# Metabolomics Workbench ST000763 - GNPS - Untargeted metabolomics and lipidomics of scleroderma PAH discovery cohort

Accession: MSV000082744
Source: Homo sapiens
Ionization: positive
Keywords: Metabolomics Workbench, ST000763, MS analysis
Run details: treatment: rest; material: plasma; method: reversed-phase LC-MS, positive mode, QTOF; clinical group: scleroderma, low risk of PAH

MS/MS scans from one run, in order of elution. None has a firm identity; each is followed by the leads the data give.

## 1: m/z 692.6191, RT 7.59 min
74.097 8
83.087 30
100.113 240 C6H14N+
319.192 13
557.552 5
575.559 38 C42H71+
577.516 50 C37H69O4+
581.234 14
607.399 11
632.464 11
692.617 999 C43H82NO5+ (precursor)
Assignment: Ion C43H82NO5+, likely [M+H]+ of C43H81NO5; structure open. A better scan would help confirm this.

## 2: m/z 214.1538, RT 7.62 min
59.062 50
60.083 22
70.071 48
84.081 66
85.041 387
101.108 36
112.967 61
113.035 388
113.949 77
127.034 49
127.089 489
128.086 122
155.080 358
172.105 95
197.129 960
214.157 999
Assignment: Best ion formula, uncertain: C10H20N3O2+. A better scan would help confirm this.

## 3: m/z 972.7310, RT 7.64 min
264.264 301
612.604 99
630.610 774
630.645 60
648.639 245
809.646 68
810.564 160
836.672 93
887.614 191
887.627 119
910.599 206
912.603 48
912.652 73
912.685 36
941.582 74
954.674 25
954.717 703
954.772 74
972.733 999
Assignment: The ion is C54H102NO13+. A better scan would help confirm this.

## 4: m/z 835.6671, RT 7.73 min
652.597 114
776.590 218 C44H84NNaO6P+
835.663 999 C47H93N2NaO6P+ (precursor)
Assignment: Lipid SM 42:2;O2 (C47H93N2O6P, [M+Na]+); chains and positions are not fixed.

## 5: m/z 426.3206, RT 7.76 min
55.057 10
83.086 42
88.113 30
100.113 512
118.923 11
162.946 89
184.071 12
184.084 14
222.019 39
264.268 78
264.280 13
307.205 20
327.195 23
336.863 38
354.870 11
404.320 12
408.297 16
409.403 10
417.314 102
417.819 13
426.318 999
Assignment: Precursor loses C6H10O5 to 264.268. Formula candidates: C24H44NO5+ 0.54. Assuming C24H44NO5+: fragment formulas: 264.268 C18H34N+, 83.086 C6H11+.

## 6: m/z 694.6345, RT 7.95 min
100.112 74 C6H14N+
577.573 78 C42H73+
579.534 999 C37H71O4+
595.587 26
694.633 235 C43H84NO5+ (precursor)
Assignment: Best ion formula, uncertain: C43H84NO5+.

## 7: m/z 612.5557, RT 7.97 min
313.273 193 C19H37O3+
339.289 196 C21H39O3+
577.517 999 C37H69O4+
595.532 28
612.555 211 C37H74NO5+ (precursor)
Assignment: Ion C37H74NO5+, likely [M+NH4]+ of C37H70O5; structure open. Likely class: Glycerolipids.

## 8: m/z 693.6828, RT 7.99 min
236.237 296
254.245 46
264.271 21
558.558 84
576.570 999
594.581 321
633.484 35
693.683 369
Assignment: Formula candidates: C44H89N2O3+ 0.22.

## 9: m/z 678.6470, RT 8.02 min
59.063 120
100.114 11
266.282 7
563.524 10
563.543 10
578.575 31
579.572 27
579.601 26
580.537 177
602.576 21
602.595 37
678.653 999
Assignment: Likely inorganic or metal-containing ion. A better scan would help confirm this.

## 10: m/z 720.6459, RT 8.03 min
83.087 12 C6H11+
100.113 232 C6H14N+
262.254 25 C18H32N+
263.255 14
579.534 30 C37H71O4+
585.575 12
602.593 23
603.590 146 C44H75+
605.568 6
620.599 6
621.604 45
660.488 7
718.348 6
720.648 999 C45H86NO5+ (precursor)
Assignment: Ion C45H86NO5+, likely [M+H]+ of C45H85NO5; structure open.
Structure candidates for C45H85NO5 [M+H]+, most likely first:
- CCCCCCCCC=CCCCCCCCC(=O)OCC(COCCN(CC)CC)OC(=O)CCCCCCCC=CCCCCCCCC, p=0.25
- not listed, p=0.75

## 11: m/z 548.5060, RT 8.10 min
107.049 169 C7H7O+
149.059 429 C9H9O2+
163.111 54 C11H15O+
167.070 192 C9H11O3+
205.123 34
219.174 28
419.351 883 C27H47O3+
475.413 999 C31H55O3+
531.476 137 C35H63O3+
548.502 737 C35H66NO3+ (precursor)
Assignment: Likely Irganox 1076, CCCCCCCCCCCCCCCCCCOC(=O)CCc1cc(C(C)(C)C)c(O)c(C(C)(C)C)c1 or a close isomer (C35H62O3, [M+NH4]+). Likely class: Fatty Acyls.
Structure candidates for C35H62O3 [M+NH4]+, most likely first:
- Irganox 1076, CCCCCCCCCCCCCCCCCCOC(=O)CCc1cc(C(C)(C)C)c(O)c(C(C)(C)C)c1, p=0.41
- not listed, p=0.59

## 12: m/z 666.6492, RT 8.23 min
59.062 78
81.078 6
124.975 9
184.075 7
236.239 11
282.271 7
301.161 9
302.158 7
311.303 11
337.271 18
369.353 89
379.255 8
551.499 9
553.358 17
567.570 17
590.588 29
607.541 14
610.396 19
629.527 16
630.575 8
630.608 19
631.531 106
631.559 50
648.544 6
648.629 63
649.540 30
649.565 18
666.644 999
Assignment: Likely inorganic or metal-containing ion. A better scan would help confirm this.

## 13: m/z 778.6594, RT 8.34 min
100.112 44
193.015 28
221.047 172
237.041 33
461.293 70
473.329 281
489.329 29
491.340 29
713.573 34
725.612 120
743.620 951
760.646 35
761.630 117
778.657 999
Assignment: Precursor loses NH3 to 761.630, H2O + NH3 to 743.620.

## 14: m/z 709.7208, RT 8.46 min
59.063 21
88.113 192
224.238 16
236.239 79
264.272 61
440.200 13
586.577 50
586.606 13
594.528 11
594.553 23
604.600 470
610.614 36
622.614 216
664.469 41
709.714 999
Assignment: Low-mass fragments fit 88.113 C5H14N+. Formula candidates: C45H93N2O3+ 0.11.

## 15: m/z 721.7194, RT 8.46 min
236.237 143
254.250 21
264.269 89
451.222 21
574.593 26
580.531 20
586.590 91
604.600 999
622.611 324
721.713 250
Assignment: Formula candidates: C46H93N2O3+ 0.34.
